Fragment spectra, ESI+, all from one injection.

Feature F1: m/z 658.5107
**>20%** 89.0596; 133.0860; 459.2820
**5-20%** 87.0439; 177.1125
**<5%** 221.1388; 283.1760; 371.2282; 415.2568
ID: Likely formula C33H68O11 ([M+NH4]+, ion C33H72NO11+). Likely class: Organooxygen compounds. (p = 0.78). Eluted at 9.9 min.
Ranked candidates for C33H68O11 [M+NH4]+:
- C13-Alcohol-10-ethoxylate, CCCCCCCCCCCCCOCCOCCOCCOCCOCCOCCOCCOCCOCCOCCO (23%)
- CCCCCCCCCCCC(C)OCCOCCOCCOCCOCCOCCOCCOCCOCCOCCO (20%)
- CC(C)CCCCCCCCCCOCCOCCOCCOCCOCCOCCOCCOCCOCCOCCO (5%)
- not listed (52%)
Assigned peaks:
- m/z 87.0439 C4H7O2+
- m/z 89.0596 C4H9O2+
- m/z 459.2820 C20H43O11+

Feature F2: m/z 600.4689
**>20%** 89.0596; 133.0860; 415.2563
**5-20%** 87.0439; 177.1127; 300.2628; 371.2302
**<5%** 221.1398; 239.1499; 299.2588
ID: [M+NH4]+ of C30H62O10; probably Polidocanol, CCCCCCCCCCCCOCCOCCOCCOCCOCCOCCOCCOCCOCCO or a near isomer. Likely class: Organooxygen compounds. (p = 0.86). Eluted at 9.9 min.
Ranked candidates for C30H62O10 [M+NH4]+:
- Polidocanol, CCCCCCCCCCCCOCCOCCOCCOCCOCCOCCOCCOCCOCCO (86%)
- not listed (14%)
Assigned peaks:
- m/z 87.0439 C4H7O2+
- m/z 89.0596 C4H9O2+

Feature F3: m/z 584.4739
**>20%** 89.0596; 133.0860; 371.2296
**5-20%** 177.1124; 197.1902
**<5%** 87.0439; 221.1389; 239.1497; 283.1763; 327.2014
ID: Tentatively CCCCCCCCCCCCCCOCCOCCOCCOCCOCCOCCOCCOCCO or a related isomer (C30H62O9, [M+NH4]+). Likely class: Organooxygen compounds. (p = 0.59). Eluted at 9.9 min.
Ranked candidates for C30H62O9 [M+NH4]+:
- CCCCCCCCCCCCCCOCCOCCOCCOCCOCCOCCOCCOCCO (59%)
- not listed (41%)
Assigned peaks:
- m/z 87.0439 C4H7O2+
- m/z 89.0596 C4H9O2+
- m/z 197.1902 C13H25O+
- m/z 283.1763 C12H27O7+
- m/z 327.2014 C14H31O8+
- m/z 371.2296 C16H35O9+

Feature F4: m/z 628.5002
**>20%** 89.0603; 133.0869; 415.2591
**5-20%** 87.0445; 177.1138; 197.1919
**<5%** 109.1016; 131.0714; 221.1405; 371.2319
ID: Ion formula probably C32H70NO10+. A better scan would help confirm this. Eluted at 9.9 min.

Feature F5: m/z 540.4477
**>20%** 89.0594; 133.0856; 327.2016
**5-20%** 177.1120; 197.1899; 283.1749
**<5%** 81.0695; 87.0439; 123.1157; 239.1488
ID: Tentatively CCCCCCCCCCCCCCOCCOCCOCCOCCOCCOCCOCCO or a related isomer (C28H58O8, [M+NH4]+). Likely class: Organooxygen compounds. (p = 0.60). Eluted at 9.9 min.
Ranked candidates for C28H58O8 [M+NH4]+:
- CCCCCCCCCCCCCCOCCOCCOCCOCCOCCOCCOCCO (60%)
- not listed (40%)
Assigned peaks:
- m/z 197.1899 C13H25O+
- m/z 239.1488 C10H23O6+
- m/z 283.1749 C12H27O7+
- m/z 327.2016 C14H31O8+

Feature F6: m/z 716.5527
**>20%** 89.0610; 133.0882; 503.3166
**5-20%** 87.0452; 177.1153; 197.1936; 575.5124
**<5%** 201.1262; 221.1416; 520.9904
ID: Ion formula probably C36H78NO12+. A better scan would help confirm this. Eluted at 9.9 min.

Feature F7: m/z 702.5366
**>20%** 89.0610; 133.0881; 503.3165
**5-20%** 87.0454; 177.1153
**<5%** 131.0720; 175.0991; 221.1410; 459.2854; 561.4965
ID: Ion formula probably C35H76NO12+. Eluted at 9.9 min.

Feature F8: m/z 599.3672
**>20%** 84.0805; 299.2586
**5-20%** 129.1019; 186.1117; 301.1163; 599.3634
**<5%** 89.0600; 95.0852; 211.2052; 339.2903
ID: Ion formula probably C32H52N2NaO7+. This ion alone may not settle the call. (p = 0.77). Eluted at 9.9 min.
Assigned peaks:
- m/z 84.0805 C5H10N+
- m/z 95.0852 C7H11+
- m/z 129.1019 C6H13N2O+
- m/z 186.1117 C9H16NO3+
- m/z 299.2586 C18H35O3+
- m/z 301.1163 C14H18N2NaO4+
- m/z 599.3634 C32H52N2NaO7+ precursor

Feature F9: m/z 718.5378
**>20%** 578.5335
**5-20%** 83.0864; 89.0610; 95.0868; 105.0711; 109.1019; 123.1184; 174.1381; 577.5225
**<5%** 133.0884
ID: The ion is C39H77NO8P+. Eluted at 10.0 min.

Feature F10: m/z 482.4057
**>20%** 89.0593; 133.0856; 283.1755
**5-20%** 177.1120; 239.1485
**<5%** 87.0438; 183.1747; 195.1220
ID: Likely formula C25H52O7 ([M+NH4]+, ion C25H56NO7+). Likely class: Organooxygen compounds. (p = 0.88). Eluted at 10.0 min.
Ranked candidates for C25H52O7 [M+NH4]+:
- CCCCCCCCCCCCCOCCOCCOCCOCCOCCOCCO (27%)
- CCCCCCCCCCCC(C)OCCOCCOCCOCCOCCOCCO (in silico) (8%)
- not listed (65%)
Assigned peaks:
- m/z 195.1220 C8H19O5+
- m/z 239.1485 C10H23O6+
- m/z 283.1755 C12H27O7+

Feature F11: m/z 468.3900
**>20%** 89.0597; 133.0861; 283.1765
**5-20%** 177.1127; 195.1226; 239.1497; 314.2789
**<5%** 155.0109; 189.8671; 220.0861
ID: Likely formula C24H50O7 ([M+NH4]+, ion C24H54NO7+). Likely class: Organooxygen compounds. (p = 0.83). Eluted at 10.0 min.
Ranked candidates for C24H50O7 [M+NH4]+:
- Hexaethylene glycol monododecyl ether, CCCCCCCCCCCCOCCOCCOCCOCCOCCOCCO (38%)
- CCCCCCCCCCC(C)OCCOCCOCCOCCOCCOCCO (in silico) (5%)
- not listed (57%)
Assigned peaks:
- m/z 195.1226 C8H19O5+
- m/z 239.1497 C10H23O6+
- m/z 283.1765 C12H27O7+

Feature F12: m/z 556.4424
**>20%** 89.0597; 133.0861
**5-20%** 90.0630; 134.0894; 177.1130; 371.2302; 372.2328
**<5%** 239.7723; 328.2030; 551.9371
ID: [M+NH4]+ of C28H58O9; probably Octaethylene glycol monododecyl ether, CCCCCCCCCCCCOCCOCCOCCOCCOCCOCCOCCOCCO or a near isomer. Likely class: Organooxygen compounds. (p = 0.72). Eluted at 10.0 min.
Ranked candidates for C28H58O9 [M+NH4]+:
- Octaethylene glycol monododecyl ether, CCCCCCCCCCCCOCCOCCOCCOCCOCCOCCOCCOCCO (72%)
- not listed (28%)
Assigned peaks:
- m/z 89.0597 C4H9O2+

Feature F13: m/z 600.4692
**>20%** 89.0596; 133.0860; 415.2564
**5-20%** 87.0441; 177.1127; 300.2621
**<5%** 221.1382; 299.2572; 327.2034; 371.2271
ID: [M+NH4]+ of C30H62O10; probably Polidocanol, CCCCCCCCCCCCOCCOCCOCCOCCOCCOCCOCCOCCOCCO or a near isomer. (p = 0.85). Eluted at 10.0 min.
Ranked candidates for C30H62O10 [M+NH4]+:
- Polidocanol, CCCCCCCCCCCCOCCOCCOCCOCCOCCOCCOCCOCCOCCO (85%)
- not listed (15%)
Assigned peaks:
- m/z 87.0441 C4H7O2+
- m/z 89.0596 C4H9O2+

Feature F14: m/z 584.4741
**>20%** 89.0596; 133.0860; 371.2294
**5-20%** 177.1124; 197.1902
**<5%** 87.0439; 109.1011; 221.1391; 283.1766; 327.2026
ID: Tentatively CCCCCCCCCCCCCCOCCOCCOCCOCCOCCOCCOCCOCCO or a related isomer (C30H62O9, [M+NH4]+). Likely class: Organooxygen compounds. (p = 0.59). Eluted at 10.0 min.
Ranked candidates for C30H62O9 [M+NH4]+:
- CCCCCCCCCCCCCCOCCOCCOCCOCCOCCOCCOCCOCCO (59%)
- not listed (41%)
Assigned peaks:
- m/z 87.0439 C4H7O2+
- m/z 89.0596 C4H9O2+
- m/z 197.1902 C13H25O+
- m/z 283.1766 C12H27O7+
- m/z 371.2294 C16H35O9+

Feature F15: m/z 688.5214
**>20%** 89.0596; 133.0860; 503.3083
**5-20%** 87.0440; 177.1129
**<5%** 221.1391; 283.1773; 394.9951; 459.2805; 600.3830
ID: Likely formula C34H70O12 ([M+NH4]+, ion C34H74NO12+). Likely class: Organooxygen compounds. (p = 0.89). Eluted at 10.0 min.
Ranked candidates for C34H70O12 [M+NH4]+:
- CCCCCCCCCCCCOCCOCCOCCOCCOCCOCCOCCOCCOCCOCCOCCO (36%)
- CCCCCCCCCCC(C)OCCOCCOCCOCCOCCOCCOCCOCCOCCOCCOCCO (in silico) (4%)
- not listed (60%)
Assigned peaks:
- m/z 87.0440 C4H7O2+
- m/z 89.0596 C4H9O2+
- m/z 221.1391 C10H21O5+
- m/z 459.2805 C20H43O11+
- m/z 503.3083 C22H47O12+

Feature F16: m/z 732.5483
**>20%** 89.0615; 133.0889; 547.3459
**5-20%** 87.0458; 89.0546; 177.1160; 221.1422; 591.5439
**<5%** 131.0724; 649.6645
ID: Ion formula probably C36H78NO13+. A better scan would help confirm this. Much of the strong signal is not assigned to this ion. Eluted at 10.0 min.

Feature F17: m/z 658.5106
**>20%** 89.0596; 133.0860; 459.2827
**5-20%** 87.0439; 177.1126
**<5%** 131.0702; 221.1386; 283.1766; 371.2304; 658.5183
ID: Likely formula C33H68O11 ([M+NH4]+, ion C33H72NO11+). (p = 0.78). Eluted at 10.0 min.
Ranked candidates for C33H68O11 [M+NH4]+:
- C13-Alcohol-10-ethoxylate, CCCCCCCCCCCCCOCCOCCOCCOCCOCCOCCOCCOCCOCCOCCO (23%)
- CCCCCCCCCCCC(C)OCCOCCOCCOCCOCCOCCOCCOCCOCCOCCO (20%)
- CC(C)CCCCCCCCCCOCCOCCOCCOCCOCCOCCOCCOCCOCCOCCO (5%)
- not listed (52%)
Assigned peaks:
- m/z 87.0439 C4H7O2+
- m/z 89.0596 C4H9O2+

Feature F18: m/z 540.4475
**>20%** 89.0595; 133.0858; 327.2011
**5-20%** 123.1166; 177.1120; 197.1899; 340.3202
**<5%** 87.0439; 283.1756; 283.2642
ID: Tentatively CCCCCCCCCCCCCCOCCOCCOCCOCCOCCOCCOCCO or a related isomer (C28H58O8, [M+NH4]+). Likely class: Organooxygen compounds. (p = 0.59). Eluted at 10.0 min.
Ranked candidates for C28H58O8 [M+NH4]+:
- CCCCCCCCCCCCCCOCCOCCOCCOCCOCCOCCOCCO (59%)
- not listed (41%)
Assigned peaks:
- m/z 87.0439 C4H7O2+
- m/z 123.1166 C9H15+
- m/z 197.1899 C13H25O+
- m/z 283.1756 C12H27O7+
- m/z 283.2642 C18H35O2+
- m/z 327.2011 C14H31O8+

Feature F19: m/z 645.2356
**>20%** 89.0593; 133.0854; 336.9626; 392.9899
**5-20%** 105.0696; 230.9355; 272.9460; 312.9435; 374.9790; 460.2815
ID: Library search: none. No formula scored well. By mass alone: 105.0696 C8H9+, 89.0593 C4H9O2+. Commonly read as 89.0593 (polyethylene glycol unit), though other structures fit. Eluted at 10.0 min.

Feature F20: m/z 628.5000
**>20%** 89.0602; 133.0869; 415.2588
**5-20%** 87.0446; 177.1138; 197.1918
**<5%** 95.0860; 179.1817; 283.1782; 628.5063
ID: Likely formula C32H66O10 ([M+NH4]+, ion C32H70NO10+). Likely class: Organooxygen compounds. A better scan would help confirm this. (p = 0.71). Eluted at 10.0 min.
Ranked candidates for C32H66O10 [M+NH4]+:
- CCCCCCCCCCCCCCOCCOCCOCCOCCOCCOCCOCCOCCOCCO (18%)
- not listed (82%)
Assigned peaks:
- m/z 87.0446 C4H7O2+
- m/z 89.0602 C4H9O2+
- m/z 628.5063 C32H70NO10+ precursor

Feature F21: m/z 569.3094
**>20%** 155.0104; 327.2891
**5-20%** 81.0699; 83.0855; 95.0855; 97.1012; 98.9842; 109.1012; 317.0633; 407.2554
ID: Likely the lipid LPI 17:0 (C26H51O12P, [M+H-H2O]+). (p = 0.80). Eluted at 10.0 min.
Assigned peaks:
- m/z 81.0699 C6H9+
- m/z 83.0855 C6H11+
- m/z 95.0855 C7H11+
- m/z 97.1012 C7H13+
- m/z 98.9842 H4O4P+
- m/z 109.1012 C8H13+
- m/z 155.0104 C3H8O5P+
- m/z 317.0633 C9H18O10P+
- m/z 327.2891 C20H39O3+
- m/z 407.2554 C20H40O6P+

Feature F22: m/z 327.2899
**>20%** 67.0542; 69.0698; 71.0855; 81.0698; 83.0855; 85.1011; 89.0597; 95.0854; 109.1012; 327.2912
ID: Tentatively the lipid MG 17:0 (C20H40O4, [M+H-H2O]+). (p = 0.59). Eluted at 10.0 min.
Assigned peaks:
- m/z 67.0542 C5H7+
- m/z 69.0698 C5H9+
- m/z 71.0855 C5H11+
- m/z 81.0698 C6H9+
- m/z 83.0855 C6H11+
- m/z 85.1011 C6H13+
- m/z 95.0854 C7H11+
- m/z 109.1012 C8H13+
- m/z 327.2912 C20H39O3+ precursor

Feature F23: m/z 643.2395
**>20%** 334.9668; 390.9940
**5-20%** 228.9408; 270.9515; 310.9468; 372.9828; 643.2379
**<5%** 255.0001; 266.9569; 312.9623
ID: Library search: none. Formula candidates: C28H44NaO13S+ 0.08. Eluted at 10.0 min.

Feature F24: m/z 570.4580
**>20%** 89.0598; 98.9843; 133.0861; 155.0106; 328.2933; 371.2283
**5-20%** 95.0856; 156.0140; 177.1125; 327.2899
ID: Likely formula C29H60O9 ([M+NH4]+, ion C29H64NO9+). A better scan would help confirm this. (p = 0.86). Eluted at 10.0 min.
Ranked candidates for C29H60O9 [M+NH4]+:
- CCCCCCCCCCCC(C)OCCOCCOCCOCCOCCOCCOCCOCCO (21%)
- CCCCCCCCCCCCCOCCOCCOCCOCCOCCOCCOCCOCCO (11%)
- CCCCCCCCCCC(CC)OCCOCCOCCOCCOCCOCCOCCOCCO (in silico) (3%)
- CCCCCCC(CCCCCC)OCCOCCOCCOCCOCCOCCOCCOCCO (in silico) (3%)
- not listed (62%)
Assigned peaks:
- m/z 89.0598 C4H9O2+
- m/z 95.0856 C7H11+
- m/z 371.2283 C16H35O9+

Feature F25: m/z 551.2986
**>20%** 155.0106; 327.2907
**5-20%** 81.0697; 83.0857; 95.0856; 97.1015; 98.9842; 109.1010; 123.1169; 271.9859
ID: Tentatively the lipid LPI 17:0 (C26H51O12P, [M+H-2H2O]+). (p = 0.69). Eluted at 10.0 min.
Assigned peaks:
- m/z 81.0697 C6H9+
- m/z 83.0857 C6H11+
- m/z 95.0856 C7H11+
- m/z 97.1015 C7H13+
- m/z 98.9842 H4O4P+
- m/z 109.1010 C8H13+
- m/z 123.1169 C9H15+
- m/z 155.0106 C3H8O5P+
- m/z 327.2907 C20H39O3+

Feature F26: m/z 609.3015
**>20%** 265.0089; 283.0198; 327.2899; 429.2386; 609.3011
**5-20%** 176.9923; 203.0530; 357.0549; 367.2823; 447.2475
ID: Likely formula C26H51O12P ([M+Na]+, ion C26H51NaO12P+). Likely class: Glycerophospholipids. (p = 0.98). Eluted at 10.0 min.
Assigned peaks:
- m/z 176.9923 C3H7NaO5P+
- m/z 203.0530 C6H12NaO6+
- m/z 265.0089 C6H11NaO8P+
- m/z 327.2899 C20H39O3+
- m/z 357.0549 C9H19NaO11P+
- m/z 429.2386 C20H39NaO6P+
- m/z 447.2475 C20H41NaO7P+
- m/z 609.3011 C26H51NaO12P+ precursor

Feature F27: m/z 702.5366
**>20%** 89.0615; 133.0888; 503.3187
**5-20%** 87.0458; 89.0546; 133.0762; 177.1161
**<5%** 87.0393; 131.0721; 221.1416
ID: Ion formula probably C35H76NO12+. Much of the strong signal is not assigned to this ion. Eluted at 10.0 min.

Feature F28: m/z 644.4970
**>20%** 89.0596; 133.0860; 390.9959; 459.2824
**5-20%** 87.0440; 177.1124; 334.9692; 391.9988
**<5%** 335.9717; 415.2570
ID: Likely formula C32H66O11 ([M+NH4]+, ion C32H70NO11+). Likely class: Organooxygen compounds. (p = 0.88). Eluted at 10.0 min.
Ranked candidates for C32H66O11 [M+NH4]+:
- CCCCCCCCCCCCOCCOCCOCCOCCOCCOCCOCCOCCOCCOCCO (37%)
- CC(C)CC(C)CC(CC(C)C)OCCOCCOCCOCCOCCOCCOCCOCCOCCOCCO (6%)
- CCCCCCCCCCC(C)OCCOCCOCCOCCOCCOCCOCCOCCOCCOCCO (in silico) (4%)
- not listed (53%)
Assigned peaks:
- m/z 87.0440 C4H7O2+
- m/z 89.0596 C4H9O2+
- m/z 459.2824 C20H43O11+

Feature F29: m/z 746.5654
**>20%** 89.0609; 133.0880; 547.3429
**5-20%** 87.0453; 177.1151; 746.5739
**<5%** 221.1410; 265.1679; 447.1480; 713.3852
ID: Ion formula probably C37H80NO13+. A better scan would help confirm this. Eluted at 10.0 min.

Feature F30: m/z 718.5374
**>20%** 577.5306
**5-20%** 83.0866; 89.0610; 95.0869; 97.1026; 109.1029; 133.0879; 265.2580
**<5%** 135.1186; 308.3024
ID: Ion formula probably C39H77NO8P+. A better scan would help confirm this. (p = 0.89). Eluted at 10.0 min.
Assigned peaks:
- m/z 577.5306 C34H74O4P+

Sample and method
Instrument: Orbitrap ID-X
Method: Orbitrap ID-X LC-MS/MS
Run type: blank
Project: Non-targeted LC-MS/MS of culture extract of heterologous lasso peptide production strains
